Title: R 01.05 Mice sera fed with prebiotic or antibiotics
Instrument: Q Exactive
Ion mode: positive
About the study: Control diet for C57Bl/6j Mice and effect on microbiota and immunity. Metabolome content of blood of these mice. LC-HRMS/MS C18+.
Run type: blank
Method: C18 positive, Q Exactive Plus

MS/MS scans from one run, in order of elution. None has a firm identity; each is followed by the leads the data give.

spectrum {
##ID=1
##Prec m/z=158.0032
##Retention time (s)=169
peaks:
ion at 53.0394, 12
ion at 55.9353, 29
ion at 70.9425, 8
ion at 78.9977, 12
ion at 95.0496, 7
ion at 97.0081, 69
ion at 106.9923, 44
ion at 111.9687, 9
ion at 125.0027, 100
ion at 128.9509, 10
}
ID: Formula: undetermined. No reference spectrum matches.

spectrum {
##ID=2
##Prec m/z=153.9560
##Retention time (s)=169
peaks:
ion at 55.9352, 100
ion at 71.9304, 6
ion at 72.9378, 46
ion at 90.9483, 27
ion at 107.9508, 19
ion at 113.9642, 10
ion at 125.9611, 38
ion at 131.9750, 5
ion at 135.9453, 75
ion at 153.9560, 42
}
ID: Reads as inorganic or metal-containing ion.

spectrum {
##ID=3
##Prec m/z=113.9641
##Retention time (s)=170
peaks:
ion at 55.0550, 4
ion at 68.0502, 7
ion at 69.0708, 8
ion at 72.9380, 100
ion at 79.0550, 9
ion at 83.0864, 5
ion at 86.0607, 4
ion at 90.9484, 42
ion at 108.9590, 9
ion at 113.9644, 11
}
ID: Likely iron adduct ion: FeC2H4NO+.

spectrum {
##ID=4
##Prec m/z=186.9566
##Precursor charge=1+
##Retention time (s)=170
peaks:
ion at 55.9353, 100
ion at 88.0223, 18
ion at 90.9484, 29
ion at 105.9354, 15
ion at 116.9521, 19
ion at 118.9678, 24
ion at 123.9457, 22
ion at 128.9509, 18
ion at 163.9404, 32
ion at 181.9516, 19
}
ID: Reads as inorganic or metal-containing ion.

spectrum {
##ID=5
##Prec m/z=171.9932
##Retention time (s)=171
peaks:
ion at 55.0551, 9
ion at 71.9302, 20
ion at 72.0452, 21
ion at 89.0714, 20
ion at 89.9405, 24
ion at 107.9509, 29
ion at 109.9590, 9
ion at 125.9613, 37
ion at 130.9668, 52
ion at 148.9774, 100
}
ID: Reads as inorganic or metal-containing ion.

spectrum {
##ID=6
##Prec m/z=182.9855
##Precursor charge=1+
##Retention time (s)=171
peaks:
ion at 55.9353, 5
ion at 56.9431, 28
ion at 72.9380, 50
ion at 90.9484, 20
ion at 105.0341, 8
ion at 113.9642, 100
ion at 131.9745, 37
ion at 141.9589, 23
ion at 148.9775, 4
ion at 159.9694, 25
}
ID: Reads as inorganic or metal-containing ion.

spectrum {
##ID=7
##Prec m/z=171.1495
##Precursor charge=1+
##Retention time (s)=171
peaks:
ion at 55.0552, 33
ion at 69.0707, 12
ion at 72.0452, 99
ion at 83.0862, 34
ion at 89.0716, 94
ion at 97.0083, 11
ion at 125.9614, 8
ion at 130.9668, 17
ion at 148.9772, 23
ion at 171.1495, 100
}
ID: C9H19N2O+; most likely C9H18N2O as [M+H]+. No structure assigned.
Possible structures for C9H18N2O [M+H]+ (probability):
37% 3-Cyclohexyl-1,1-dimethylurea, CN(C)C(=O)NC1CCCCC1
63% none of these
Peak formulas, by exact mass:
55.0552 = C4H7+ (loss of C5H12N2O)
69.0707 = C5H9+ (loss of C4H10N2O)
72.0452 = C3H6NO+ (loss of C6H13N)
83.0862 = C6H11+ (loss of C3H8N2O)
89.0716 = C3H9N2O+ (loss of C6H10)
171.1495 = precursor

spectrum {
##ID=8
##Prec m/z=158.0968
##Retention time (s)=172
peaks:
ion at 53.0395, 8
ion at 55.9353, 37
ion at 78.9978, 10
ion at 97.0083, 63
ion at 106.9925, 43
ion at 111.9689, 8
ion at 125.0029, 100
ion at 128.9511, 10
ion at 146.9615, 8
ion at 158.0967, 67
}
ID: Formula: undetermined. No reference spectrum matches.

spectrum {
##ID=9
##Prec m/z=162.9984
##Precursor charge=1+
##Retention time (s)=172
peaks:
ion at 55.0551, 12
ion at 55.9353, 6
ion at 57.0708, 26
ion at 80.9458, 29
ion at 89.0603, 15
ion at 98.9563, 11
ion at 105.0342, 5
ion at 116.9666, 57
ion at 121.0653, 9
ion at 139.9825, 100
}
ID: Reads as inorganic or metal-containing ion.

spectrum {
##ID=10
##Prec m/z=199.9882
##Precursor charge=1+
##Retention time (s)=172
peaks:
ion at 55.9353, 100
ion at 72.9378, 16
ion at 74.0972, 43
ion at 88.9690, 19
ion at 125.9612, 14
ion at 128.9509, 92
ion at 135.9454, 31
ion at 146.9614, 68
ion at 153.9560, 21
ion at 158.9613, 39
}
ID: Reads as inorganic or metal-containing ion.

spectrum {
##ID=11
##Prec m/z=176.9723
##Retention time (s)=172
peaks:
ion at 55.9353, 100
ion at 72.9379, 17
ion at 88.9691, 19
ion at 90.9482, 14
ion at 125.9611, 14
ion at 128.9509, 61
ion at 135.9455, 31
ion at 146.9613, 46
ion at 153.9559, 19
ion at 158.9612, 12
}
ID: Reads as inorganic or metal-containing ion.

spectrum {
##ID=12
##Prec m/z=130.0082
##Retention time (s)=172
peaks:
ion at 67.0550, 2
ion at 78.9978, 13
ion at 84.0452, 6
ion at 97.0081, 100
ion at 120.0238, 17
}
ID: Likely aluminium adduct ion: AlC3H5NO3+.

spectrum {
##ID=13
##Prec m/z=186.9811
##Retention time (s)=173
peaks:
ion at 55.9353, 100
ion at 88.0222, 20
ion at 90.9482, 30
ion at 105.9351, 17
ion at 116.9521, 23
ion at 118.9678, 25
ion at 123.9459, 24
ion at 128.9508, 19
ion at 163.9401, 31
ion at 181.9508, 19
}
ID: Reads as inorganic or metal-containing ion.

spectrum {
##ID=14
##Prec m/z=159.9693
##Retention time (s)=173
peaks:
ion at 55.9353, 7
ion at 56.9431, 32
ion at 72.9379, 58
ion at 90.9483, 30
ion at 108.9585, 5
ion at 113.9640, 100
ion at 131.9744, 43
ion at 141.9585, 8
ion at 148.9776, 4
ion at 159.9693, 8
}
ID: Reads as inorganic or metal-containing ion.

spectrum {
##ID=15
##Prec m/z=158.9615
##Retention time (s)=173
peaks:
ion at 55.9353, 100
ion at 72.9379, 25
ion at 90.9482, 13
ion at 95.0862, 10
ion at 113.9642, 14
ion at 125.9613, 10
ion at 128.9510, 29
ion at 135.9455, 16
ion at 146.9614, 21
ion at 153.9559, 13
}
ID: Reads as inorganic or metal-containing ion.

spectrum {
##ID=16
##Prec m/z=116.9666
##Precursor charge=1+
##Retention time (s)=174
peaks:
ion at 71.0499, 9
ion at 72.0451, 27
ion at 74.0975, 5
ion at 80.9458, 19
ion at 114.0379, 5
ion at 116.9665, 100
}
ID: Precursor loses 2 H2O to 80.9458. Formula: undetermined. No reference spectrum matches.

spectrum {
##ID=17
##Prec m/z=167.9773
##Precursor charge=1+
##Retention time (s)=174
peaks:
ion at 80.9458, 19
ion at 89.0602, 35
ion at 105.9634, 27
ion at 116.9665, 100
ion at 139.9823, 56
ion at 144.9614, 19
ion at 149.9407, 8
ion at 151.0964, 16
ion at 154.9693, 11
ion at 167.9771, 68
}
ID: Reads as inorganic or metal-containing ion.

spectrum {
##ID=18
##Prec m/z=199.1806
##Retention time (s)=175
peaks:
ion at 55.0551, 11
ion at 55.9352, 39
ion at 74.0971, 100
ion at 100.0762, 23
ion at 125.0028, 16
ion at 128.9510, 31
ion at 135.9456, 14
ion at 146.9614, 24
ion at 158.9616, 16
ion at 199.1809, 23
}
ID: Best ion formula, uncertain: C11H23N2O+.
Possible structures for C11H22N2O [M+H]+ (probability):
35% 3-cyclohexyl-1,1-diethylurea, CCN(CC)C(=O)NC1CCCCC1
65% none of these
Peak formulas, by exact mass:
55.0551 = C4H7+ (loss of C7H16N2O)
74.0971 = C4H12N+ (loss of C7H11NO)
100.0762 = C5H10NO+ (loss of C6H13N)
199.1809 = precursor

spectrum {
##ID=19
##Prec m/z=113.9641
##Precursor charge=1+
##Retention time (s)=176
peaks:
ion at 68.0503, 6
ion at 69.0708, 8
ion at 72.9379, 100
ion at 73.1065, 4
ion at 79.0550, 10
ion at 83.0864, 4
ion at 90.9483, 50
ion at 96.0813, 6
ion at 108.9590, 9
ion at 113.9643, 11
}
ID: Likely iron adduct ion: FeC2H4NO+.

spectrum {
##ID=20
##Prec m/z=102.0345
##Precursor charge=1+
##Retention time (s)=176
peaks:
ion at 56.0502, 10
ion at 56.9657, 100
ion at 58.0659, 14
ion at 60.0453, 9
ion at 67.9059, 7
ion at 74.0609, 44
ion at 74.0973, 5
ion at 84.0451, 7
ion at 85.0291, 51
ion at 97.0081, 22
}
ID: Formula: undetermined. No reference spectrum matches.

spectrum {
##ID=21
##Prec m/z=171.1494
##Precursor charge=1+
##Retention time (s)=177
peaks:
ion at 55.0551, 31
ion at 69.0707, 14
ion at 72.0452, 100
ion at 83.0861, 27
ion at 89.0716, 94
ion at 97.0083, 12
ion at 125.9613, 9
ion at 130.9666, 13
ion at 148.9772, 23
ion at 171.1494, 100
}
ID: C9H19N2O+; most likely C9H18N2O as [M+H]+. No structure assigned.
Possible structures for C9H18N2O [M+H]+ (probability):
37% 3-Cyclohexyl-1,1-dimethylurea, CN(C)C(=O)NC1CCCCC1
63% none of these
Peak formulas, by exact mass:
55.0551 = C4H7+ (loss of C5H12N2O)
69.0707 = C5H9+ (loss of C4H10N2O)
72.0452 = C3H6NO+ (loss of C6H13N)
83.0861 = C6H11+ (loss of C3H8N2O)
89.0716 = C3H9N2O+ (loss of C6H10)
171.1494 = precursor

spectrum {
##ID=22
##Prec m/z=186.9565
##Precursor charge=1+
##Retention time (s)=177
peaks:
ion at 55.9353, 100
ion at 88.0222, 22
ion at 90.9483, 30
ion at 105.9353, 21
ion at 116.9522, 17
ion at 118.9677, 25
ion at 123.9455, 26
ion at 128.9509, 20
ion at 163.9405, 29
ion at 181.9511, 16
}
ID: Reads as inorganic or metal-containing ion.

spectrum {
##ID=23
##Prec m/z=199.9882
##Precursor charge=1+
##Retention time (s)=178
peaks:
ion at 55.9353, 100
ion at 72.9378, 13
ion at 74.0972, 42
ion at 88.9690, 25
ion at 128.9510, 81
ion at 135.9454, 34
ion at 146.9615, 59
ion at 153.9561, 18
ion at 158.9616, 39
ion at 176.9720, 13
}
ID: Reads as inorganic or metal-containing ion.

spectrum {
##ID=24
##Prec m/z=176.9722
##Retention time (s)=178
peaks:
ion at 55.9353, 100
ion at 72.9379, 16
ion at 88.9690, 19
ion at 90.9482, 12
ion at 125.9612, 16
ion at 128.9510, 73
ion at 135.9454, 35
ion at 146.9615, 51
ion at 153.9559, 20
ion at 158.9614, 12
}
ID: Reads as inorganic or metal-containing ion.

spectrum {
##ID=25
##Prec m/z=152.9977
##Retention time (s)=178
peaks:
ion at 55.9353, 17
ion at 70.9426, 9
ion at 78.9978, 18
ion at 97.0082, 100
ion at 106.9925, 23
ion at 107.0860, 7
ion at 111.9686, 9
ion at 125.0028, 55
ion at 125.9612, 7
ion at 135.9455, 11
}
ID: Reads as metal adduct ion.

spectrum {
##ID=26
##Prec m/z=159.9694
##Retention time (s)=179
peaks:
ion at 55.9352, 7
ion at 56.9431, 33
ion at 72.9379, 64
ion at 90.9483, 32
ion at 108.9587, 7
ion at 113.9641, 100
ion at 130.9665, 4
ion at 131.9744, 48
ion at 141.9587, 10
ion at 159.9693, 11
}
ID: Reads as inorganic or metal-containing ion.

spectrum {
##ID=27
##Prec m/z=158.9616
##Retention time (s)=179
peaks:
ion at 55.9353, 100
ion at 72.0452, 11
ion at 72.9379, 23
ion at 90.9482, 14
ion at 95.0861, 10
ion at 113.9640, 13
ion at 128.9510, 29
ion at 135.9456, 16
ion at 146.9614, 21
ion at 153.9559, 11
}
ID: Reads as inorganic or metal-containing ion.

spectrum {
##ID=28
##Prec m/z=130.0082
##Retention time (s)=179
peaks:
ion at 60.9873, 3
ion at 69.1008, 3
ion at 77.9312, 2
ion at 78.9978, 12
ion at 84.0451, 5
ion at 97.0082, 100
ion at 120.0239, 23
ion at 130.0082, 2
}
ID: Likely aluminium adduct ion: AlC3H5NO3+.

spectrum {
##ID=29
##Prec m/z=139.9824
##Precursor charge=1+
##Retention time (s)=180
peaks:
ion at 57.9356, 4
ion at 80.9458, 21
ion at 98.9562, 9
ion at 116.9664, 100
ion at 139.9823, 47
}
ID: Reads as inorganic or metal-containing ion.

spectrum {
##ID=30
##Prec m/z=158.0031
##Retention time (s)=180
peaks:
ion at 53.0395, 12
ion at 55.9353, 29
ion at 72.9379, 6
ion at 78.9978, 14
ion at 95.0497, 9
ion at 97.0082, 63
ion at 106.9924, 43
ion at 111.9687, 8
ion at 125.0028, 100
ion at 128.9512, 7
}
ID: Formula: undetermined. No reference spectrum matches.

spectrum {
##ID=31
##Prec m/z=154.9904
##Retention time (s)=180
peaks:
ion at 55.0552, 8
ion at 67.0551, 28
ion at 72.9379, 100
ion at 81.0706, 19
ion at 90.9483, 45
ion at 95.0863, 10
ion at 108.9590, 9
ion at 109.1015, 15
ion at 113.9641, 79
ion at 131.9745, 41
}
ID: Likely iron adduct ion: FeC4H7N2O+.

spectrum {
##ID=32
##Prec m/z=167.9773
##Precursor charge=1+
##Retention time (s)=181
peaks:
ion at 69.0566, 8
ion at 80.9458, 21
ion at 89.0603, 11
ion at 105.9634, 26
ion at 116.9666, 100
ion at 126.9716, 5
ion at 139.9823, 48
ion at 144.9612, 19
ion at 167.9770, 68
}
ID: Reads as inorganic or metal-containing ion.

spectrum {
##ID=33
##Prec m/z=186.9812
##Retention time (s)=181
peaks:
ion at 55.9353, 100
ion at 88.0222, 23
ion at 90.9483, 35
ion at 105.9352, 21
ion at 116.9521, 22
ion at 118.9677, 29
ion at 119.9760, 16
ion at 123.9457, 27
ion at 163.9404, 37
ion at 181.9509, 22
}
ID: Reads as inorganic or metal-containing ion.

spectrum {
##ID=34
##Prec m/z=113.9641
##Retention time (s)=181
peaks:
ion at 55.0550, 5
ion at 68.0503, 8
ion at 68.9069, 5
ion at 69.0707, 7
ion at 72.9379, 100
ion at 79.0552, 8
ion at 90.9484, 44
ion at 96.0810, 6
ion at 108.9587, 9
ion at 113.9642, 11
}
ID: Likely iron adduct ion: FeC2H4NO+.
